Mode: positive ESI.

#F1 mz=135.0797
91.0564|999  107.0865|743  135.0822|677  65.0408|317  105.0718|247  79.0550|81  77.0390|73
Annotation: Best ion formula, uncertain: C9H11O+. This scan alone may not settle the call. RT 0.7 min.

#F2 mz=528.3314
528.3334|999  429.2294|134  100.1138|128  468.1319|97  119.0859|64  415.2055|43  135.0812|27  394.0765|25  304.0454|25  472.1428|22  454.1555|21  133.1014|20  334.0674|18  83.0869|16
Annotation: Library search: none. No formula scored well. Small ions: 133.1014 C10H13+, 119.0859 C9H11+, 83.0869 C6H11+. RT 0.8 min.

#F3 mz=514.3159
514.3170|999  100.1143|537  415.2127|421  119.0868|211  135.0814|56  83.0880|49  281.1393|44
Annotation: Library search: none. No formula scored well. Small ions: 135.0814 C9H11O+, 119.0868 C9H11+. RT 0.8 min.

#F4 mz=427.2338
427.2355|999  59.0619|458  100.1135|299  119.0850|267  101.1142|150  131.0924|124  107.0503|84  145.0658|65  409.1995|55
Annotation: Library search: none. No formula scored well. Small ions: 107.0503 C7H7O+, 100.1135 C6H14N+. RT 0.9 min.

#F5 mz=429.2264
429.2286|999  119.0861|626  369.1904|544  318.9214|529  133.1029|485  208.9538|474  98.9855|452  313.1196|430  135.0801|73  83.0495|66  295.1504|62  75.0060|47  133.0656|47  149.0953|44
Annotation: Best ion formula, uncertain: C25H33O6+. This scan alone may not settle the call. RT 0.8 min.

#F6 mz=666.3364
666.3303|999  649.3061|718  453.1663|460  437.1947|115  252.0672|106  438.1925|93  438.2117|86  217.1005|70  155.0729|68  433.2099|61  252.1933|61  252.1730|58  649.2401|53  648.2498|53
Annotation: Best ion formula, uncertain: C30H52NO15+. This scan alone may not settle the call. RT 0.5 min.
Candidates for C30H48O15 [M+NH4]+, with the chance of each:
  0.11 O=C1CCCCC(=O)OCCOCCOC(=O)CCCCC(=O)OCCOCCOC(=O)CCCCC(=O)OCCOCCO1 (in silico)
  0.89 not listed

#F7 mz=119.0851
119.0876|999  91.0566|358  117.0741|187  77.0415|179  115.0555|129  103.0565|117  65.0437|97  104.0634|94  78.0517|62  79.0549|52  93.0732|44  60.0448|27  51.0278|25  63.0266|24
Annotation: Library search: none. No formula scored well. Small ions: 79.0549 C6H7+. RT 0.8 min.

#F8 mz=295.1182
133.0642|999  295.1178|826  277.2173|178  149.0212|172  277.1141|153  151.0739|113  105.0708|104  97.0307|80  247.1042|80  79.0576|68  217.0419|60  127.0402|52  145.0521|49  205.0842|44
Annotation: C15H19O6+; most likely C15H18O6 as [M+H]+. No structure assigned. This scan alone may not settle the call. RT 0.6 min.

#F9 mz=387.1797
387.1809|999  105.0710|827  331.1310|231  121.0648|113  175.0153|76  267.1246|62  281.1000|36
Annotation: Assigned ions: 267.1246 C14H19O5+, 121.0648 C8H9O+, 105.0710 C8H9+. [M+H]+ of C22H26O6; best candidate, uncertain: Cc1ccc(C2OC3COC(c4ccc(C)cc4)OC3C(C(O)CO)O2)cc1. RT 0.6 min.
Candidates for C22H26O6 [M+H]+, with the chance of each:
  0.51 Cc1ccc(C2OC3COC(c4ccc(C)cc4)OC3C(C(O)CO)O2)cc1
  0.05 Cc1ccc(C2OCC(C(O)C(O)C3COC(c4ccc(C)cc4)O3)O2)cc1
  0.44 not listed

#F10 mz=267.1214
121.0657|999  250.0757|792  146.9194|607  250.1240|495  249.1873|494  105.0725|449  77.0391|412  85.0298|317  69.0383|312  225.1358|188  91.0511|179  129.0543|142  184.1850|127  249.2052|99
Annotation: Best ion formula, uncertain: C14H19O5+. This scan alone may not settle the call. RT 0.5 min.

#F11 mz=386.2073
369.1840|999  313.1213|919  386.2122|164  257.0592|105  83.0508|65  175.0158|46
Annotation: Fragment formulas: 369.1840 C19H30O5P+, 313.1213 C15H22O5P+. Best ion formula, uncertain: C19H33NO5P+. RT 0.8 min.

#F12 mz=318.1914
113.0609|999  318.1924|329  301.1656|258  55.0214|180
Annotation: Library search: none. Ranked ion formulas (unconfirmed): C15H28NO6+, score 0.87. Neutral losses: NH3 to 301.1656. Small ions: 113.0609 C6H9O2+. RT 0.6 min.

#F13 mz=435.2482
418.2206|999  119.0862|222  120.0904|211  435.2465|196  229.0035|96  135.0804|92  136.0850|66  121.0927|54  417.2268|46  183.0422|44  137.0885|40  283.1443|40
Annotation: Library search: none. No formula scored well. Small ions: 119.0862 C9H11+. RT 0.6 min.

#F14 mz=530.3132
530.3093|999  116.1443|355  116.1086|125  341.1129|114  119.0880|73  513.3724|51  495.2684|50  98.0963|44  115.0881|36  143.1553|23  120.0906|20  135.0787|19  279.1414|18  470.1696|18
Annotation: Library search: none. No formula scored well. Small ions: 143.1553 C8H19N2+, 116.1443 C7H18N+, 98.0963 C6H12N+. RT 0.7 min.

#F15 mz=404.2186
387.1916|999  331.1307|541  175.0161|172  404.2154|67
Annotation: Reads as metal adduct ion. RT 0.8 min.

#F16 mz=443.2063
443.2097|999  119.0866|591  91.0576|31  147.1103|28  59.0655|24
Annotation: Best ion formula, uncertain: C25H31O7+. This ion alone may not settle the call. RT 0.7 min.

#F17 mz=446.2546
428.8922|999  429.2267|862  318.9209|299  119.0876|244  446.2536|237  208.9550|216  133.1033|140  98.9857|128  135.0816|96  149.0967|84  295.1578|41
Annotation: Best ion formula, uncertain: C25H36NO6+. This ion alone may not settle the call. Some main peaks are unassigned, so the spectrum may be mixed. RT 0.8 min.

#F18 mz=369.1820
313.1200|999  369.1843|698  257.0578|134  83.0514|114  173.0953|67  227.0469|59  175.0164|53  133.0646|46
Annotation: Main product ions: 313.1200 C17H17N2O4+, 257.0578 C13H9N2O4+, 227.0469 C12H7N2O3+, 173.0953 C12H13O+. Best ion formula, uncertain: C21H25N2O4+. RT 0.8 min.

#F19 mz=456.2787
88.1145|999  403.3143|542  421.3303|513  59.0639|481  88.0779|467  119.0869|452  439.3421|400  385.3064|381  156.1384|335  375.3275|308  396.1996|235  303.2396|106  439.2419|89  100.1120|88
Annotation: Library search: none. No formula scored well. Small ions: 119.0869 C9H11+, 100.1120 C6H14N+. RT 0.9 min.

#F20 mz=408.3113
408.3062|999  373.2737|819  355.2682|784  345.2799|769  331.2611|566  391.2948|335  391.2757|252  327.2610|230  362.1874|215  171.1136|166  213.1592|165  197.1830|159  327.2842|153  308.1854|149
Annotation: Assigned ions: 373.2737 C24H37O3+, 345.2799 C23H37O2+, 308.1854 C17H26NO4+. The ion is C24H42NO4+. RT 0.8 min.

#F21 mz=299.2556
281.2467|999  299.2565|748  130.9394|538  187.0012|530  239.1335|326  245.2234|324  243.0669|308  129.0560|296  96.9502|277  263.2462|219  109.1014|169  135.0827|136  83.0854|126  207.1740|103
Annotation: Peaks explained: 281.2467 C18H33O2+, 129.0560 C6H9O3+, 109.1014 C8H13+. C18H35O3+; most likely C18H34O3 as [M+H]+. No structure assigned. RT 0.9 min.

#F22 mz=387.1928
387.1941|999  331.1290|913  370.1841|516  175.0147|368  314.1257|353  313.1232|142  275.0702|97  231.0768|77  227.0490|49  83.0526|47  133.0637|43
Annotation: Best ion formula, uncertain: C21H27N2O5+. This scan alone may not settle the call. RT 0.8 min.

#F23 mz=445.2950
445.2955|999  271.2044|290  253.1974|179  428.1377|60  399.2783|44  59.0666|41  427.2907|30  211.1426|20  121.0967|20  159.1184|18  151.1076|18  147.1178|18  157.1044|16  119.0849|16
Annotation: C27H41O5+; most likely C27H40O5 as [M+H]+. No structure assigned. Class: Steroids and steroid derivatives. This scan alone may not settle the call. RT 0.7 min.

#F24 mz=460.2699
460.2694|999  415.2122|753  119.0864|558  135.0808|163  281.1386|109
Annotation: Best ion formula, uncertain: C26H38NO6+. RT 0.6 min.

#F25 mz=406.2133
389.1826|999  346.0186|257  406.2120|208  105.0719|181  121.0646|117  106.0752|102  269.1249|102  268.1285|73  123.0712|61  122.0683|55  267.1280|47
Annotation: Best ion formula, uncertain: C22H30NO6+. The selected precursor is its M+2 isotope peak. RT 0.5 min.

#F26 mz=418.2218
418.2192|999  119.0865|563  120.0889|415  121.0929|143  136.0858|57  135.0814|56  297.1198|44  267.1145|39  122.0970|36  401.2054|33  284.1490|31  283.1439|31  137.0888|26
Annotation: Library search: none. No formula scored well. Small ions: 135.0814 C9H11O+, 119.0865 C9H11+. RT 0.6 min.

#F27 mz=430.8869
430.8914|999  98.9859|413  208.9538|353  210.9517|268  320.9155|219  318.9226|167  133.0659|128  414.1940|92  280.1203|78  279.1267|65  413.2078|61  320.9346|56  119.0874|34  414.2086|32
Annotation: Reads as inorganic or metal-containing ion. RT 0.8 min.

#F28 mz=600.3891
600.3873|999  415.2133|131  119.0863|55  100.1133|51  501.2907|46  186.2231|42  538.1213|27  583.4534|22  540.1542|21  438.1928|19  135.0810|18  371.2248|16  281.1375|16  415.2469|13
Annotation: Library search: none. Ranked ion formulas (unconfirmed): C35H54NO7+, score 0.50. Under C35H54NO7+: assigned ions: 415.2133 C24H31O6+, 186.2231 C12H28N+, 119.0863 C9H11+, 100.1133 C6H14N+. RT 0.8 min.

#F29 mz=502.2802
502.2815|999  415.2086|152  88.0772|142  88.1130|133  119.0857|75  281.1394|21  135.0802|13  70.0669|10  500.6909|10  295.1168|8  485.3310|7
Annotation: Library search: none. No formula scored well. Small ions: 119.0857 C9H11+, 88.1130 C5H14N+. RT 0.5 min.

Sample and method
Run type: pooled QC
Method: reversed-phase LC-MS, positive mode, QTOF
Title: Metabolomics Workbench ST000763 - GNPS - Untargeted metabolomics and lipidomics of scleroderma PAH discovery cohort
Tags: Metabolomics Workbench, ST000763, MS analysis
